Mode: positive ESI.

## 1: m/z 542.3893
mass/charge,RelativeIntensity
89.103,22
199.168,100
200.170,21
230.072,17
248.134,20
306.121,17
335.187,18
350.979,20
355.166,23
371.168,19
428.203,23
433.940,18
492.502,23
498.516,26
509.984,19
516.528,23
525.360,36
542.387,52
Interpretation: Ion formula C26H56NO10+; adduct and structure open. A better scan would help confirm this. Some main peaks are unassigned, so the spectrum may be mixed. Observed at 353 s.

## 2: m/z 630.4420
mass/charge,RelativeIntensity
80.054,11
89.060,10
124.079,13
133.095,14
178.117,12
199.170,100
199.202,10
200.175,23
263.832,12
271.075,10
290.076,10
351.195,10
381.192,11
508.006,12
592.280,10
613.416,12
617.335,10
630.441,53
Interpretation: Precursor loses NH3 to 613.416. Low-mass fragments fit 89.060 C4H9O2+. Observed at 352 s.

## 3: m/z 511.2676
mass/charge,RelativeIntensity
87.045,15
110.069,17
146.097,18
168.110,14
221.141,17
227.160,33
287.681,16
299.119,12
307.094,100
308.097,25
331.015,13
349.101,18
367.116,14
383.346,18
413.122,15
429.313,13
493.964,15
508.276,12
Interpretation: Low-mass fragments fit 146.097 C10H12N+, 87.045 C4H7O2+. Observed at 379 s.

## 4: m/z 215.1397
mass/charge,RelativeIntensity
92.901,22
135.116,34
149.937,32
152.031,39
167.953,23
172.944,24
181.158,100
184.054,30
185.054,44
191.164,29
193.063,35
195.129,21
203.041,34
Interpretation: Best ion formula, uncertain: C13H20NaO+. This ion alone may not settle the call. Some main peaks are unassigned, so the spectrum may be mixed. Observed at 360 s.

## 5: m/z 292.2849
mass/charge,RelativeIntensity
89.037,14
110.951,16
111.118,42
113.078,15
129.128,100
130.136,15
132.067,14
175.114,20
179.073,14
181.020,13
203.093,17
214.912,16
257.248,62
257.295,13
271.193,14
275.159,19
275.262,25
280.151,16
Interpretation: Best ion formula, uncertain: C16H38NO3+. Observed at 385 s.

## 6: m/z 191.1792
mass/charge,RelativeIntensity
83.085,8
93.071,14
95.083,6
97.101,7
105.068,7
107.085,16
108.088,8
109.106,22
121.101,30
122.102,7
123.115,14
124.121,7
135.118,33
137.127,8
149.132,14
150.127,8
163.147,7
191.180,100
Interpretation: Ion formula C14H23+; adduct and structure open. A better scan would help confirm this. Confidence 0.97. Observed at 374 s.
Peak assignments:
  191.180 = precursor
  163.147 = C12H19+ (C2H4 lost)
  149.132 = C11H17+ (C3H6 lost)
  135.118 = C10H15+ (C4H8 lost)
  121.101 = C9H13+ (C5H10 lost)
  107.085 = C8H11+ (C6H12 lost)
  97.101 = C7H13+ (C7H10 lost)
  93.071 = C7H9+ (C7H14 lost)
  83.085 = C6H11+

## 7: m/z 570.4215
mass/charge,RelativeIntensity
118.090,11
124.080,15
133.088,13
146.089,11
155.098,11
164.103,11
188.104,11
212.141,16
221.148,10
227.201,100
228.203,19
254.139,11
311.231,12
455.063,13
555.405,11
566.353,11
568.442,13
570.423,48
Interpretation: Best ion formula, uncertain: C28H60NO10+. Confidence 0.63. Observed at 395 s.
Peak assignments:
  570.423 = precursor
  254.139 = C13H20NO4+
  227.201 = C14H27O2+
Candidates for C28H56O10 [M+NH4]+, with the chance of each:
  CCCCCCCCCCCC(=O)OCCOCCOCCOCCOCCOCCOCCOCCO: 44%
  not listed: 56%

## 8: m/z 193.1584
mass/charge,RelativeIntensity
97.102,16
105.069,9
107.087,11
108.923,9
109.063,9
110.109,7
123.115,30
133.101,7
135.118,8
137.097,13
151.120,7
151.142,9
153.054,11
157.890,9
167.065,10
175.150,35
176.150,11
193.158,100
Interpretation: Ion formula C13H21O+; adduct and structure open. Observed at 359 s.

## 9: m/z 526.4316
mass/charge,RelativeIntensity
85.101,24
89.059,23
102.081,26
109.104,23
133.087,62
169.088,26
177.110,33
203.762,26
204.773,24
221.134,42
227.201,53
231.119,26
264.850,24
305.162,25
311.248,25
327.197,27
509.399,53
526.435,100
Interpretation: Best ion formula, uncertain: C27H60NO8+. This spectrum alone may not be enough to confirm it. Observed at 402 s.

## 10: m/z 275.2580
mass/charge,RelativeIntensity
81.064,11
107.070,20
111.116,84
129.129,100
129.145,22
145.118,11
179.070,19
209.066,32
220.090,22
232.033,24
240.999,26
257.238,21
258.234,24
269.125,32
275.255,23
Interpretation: Best ion formula, uncertain: C16H35O3+. This ion alone may not settle the call. Observed at 385 s.

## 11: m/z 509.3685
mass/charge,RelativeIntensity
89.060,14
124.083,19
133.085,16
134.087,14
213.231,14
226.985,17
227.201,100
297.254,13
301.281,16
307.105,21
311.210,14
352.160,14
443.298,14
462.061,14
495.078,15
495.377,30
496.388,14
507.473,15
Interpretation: Best ion formula, uncertain: C26H53O9+. Some main peaks are unassigned, so the spectrum may be mixed. Observed at 395 s.

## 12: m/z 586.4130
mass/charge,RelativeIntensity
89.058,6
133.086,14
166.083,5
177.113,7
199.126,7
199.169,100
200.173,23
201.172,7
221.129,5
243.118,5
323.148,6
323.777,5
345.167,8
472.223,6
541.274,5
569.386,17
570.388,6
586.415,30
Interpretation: Precursor loses NH3 to 569.386. Low-mass fragments fit 89.058 C4H9O2+. Observed at 349 s.

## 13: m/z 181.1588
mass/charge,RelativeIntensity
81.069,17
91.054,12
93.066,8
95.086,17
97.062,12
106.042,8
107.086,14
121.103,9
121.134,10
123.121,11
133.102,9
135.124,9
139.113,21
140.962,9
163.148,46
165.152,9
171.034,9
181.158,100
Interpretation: Ion formula C12H21O+; adduct and structure open. Observed at 351 s.

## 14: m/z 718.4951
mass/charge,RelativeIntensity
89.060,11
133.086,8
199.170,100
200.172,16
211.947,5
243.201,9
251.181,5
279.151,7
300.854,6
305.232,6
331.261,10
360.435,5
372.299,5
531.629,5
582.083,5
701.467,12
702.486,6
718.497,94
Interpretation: Best ion formula, uncertain: C34H72NO14+. Confidence 0.60. Observed at 352 s.
Peak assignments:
  718.497 = precursor
  701.467 = C34H69O14+ (NH3 lost)
  331.261 = C22H35O2+
  305.232 = C16H33O5+
  251.181 = C19H23+
  199.170 = C12H23O2+
  133.086 = C6H13O3+
  89.060 = C4H9O2+
Candidates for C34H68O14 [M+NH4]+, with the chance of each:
  CCCCCCCCCC(=O)OCCOCCOCCOCCOCCOCCOCCOCCOCCOCCOCCOCCO: 19%
  not listed: 81%

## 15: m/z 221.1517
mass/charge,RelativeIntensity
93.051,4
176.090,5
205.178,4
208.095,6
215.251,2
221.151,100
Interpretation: Ion formula C12H22NaO2+; adduct and structure open. This ion alone may not settle the call. Observed at 350 s.

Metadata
Species named by the depositors: Homo sapiens
MS platform: maXis
Method: UPLC-Q-TOF maXis positive mode
Material: personal beauty product
Data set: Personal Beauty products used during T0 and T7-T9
